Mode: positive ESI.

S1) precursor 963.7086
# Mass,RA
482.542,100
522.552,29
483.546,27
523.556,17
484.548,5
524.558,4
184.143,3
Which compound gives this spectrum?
Best ion formula, uncertain: C48H105N2O12P2+. This ion alone may not settle the call. Some main peaks are unassigned, so the spectrum may be mixed. Observed at 6.7 min.

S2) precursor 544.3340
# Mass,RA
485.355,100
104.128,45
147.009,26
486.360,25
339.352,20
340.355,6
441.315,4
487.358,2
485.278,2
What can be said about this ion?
Ion formula C26H52NNaO7P+; adduct and structure open. This scan alone may not settle the call. Some main peaks are unassigned, so the spectrum may be mixed. Observed at 6.8 min.

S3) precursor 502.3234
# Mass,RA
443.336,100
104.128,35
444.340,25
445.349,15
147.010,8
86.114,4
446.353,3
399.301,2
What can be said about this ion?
Ion formula C24H50NNaO6P+; adduct and structure open. This scan alone may not settle the call. Observed at 6.8 min.

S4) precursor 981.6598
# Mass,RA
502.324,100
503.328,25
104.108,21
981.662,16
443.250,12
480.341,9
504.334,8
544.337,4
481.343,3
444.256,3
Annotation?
Tentatively the lipid LPC O-16:1 (C24H50NO6P, [2M+Na]+). This ion alone may not settle the call. Observed at 6.8 min.
Annotated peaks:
- 981.662 = precursor
- 104.108 = C5H14NO+

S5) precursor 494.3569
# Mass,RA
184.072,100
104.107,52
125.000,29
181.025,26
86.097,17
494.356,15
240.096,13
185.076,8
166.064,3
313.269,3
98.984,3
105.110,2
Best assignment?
Ion formula C25H53NO6P+; adduct and structure open. Observed at 7.1 min.
Annotated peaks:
- 494.356 = precursor
- 181.025 = C5H10O5P+
- 125.000 = C2H6O4P+
- 104.107 = C5H14NO+
- 86.097 = C5H12N+

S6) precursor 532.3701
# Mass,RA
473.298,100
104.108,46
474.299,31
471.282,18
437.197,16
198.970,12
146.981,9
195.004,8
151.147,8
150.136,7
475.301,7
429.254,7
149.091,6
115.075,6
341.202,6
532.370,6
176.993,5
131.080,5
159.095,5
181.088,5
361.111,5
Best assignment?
Ion formula C26H56NNaO6P+; adduct and structure open. This scan alone may not settle the call. Observed at 7.4 min.

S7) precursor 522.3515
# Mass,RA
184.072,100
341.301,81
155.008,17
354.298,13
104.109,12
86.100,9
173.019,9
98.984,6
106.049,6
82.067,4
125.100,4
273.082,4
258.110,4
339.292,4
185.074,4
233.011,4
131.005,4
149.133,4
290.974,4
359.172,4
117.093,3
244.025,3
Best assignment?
Ion formula C26H53NO7P+; adduct and structure open. This scan alone may not settle the call. Observed at 7.6 min.

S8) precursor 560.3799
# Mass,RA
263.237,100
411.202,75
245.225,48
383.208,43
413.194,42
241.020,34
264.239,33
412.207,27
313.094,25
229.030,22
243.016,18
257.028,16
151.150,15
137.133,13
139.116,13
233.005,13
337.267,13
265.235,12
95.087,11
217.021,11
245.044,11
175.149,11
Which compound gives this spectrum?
Fragments with one fitting formula: 137.133 C10H17+. Observed at 7.8 min.

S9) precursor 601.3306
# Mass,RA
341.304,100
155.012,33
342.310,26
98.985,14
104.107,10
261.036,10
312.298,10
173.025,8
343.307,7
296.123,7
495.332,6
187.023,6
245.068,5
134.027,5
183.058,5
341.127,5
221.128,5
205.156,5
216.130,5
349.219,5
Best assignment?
Likely the lipid LPI 18:0 (C27H53O12P, [M+H]+). This scan alone may not settle the call. Observed at 8.4 min.
Annotated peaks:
- 341.304 = C21H41O3+
- 187.023 = C7H7O6+
- 98.985 = H4O4P+

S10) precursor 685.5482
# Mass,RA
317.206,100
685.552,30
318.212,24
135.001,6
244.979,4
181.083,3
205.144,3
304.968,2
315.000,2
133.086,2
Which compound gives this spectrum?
Best ion formula, uncertain: C45H74NaO3+. This scan alone may not settle the call. Observed at 9.8 min.

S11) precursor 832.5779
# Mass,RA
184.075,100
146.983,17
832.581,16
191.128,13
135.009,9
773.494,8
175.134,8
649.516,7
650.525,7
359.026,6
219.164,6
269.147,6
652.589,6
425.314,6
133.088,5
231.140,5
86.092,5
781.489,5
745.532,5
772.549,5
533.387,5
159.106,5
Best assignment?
C48H83NO8P+; most likely C48H82NO8P as [M+H]+. No structure assigned. Observed at 10.0 min.
Annotated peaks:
- 832.581 = precursor
- 652.589 = C40H78NO5+ (C8H5O3P lost)
- 191.128 = C9H19O4+
- 184.075 = C12H10NO+
- 175.134 = C9H19O3+

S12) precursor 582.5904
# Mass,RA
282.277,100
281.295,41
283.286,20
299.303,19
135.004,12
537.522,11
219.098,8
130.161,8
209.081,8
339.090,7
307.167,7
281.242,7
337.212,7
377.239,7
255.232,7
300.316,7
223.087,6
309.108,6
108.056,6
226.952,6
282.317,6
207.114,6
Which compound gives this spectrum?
Best ion formula, uncertain: C36H76N3O2+. This scan alone may not settle the call. Observed at 10.2 min.

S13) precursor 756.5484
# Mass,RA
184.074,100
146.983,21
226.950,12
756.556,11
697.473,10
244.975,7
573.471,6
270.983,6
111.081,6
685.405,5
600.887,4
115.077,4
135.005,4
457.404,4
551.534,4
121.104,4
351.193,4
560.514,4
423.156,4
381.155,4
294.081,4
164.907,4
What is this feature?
Likely the lipid PC 34:3 (C42H78NO8P, [M+H]+). Observed at 10.9 min.
Annotated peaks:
- 756.556 = precursor
- 457.404 = C31H53O2+
- 184.074 = C5H15NO4P+
- 111.081 = C7H11O+

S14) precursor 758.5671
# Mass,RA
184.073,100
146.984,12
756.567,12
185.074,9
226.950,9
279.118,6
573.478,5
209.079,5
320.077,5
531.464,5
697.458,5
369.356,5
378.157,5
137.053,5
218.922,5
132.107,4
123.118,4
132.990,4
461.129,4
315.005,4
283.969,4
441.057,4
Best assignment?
Likely the lipid PC 34:2 (C42H80NO8P, [M+H]+). Observed at 10.9 min.
Annotated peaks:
- 184.073 = C5H15NO4P+
- 146.984 = C4H4O4P+

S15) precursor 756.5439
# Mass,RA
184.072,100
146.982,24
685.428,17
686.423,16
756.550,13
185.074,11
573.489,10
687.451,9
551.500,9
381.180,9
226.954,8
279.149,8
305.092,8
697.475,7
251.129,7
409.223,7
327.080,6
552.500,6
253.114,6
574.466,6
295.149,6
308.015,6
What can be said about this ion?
Best ion formula, uncertain: C42H79NO8P+. Observed at 12.2 min.

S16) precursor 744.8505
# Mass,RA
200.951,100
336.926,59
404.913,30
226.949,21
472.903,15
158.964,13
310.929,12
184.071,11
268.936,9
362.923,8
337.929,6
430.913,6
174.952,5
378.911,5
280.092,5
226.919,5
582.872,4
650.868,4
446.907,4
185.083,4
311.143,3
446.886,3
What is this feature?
Probably not a sample metabolite as such: salt cluster ion, C8H13O22PNa11+. Observed at 13.3 min.

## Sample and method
Source: Mus musculus
Instrument: maXis 4G
Sample metadata: extract: methanol-water (7:3); material: stomach; treatment: vehicle
Data set: Bile acids gavage experiment
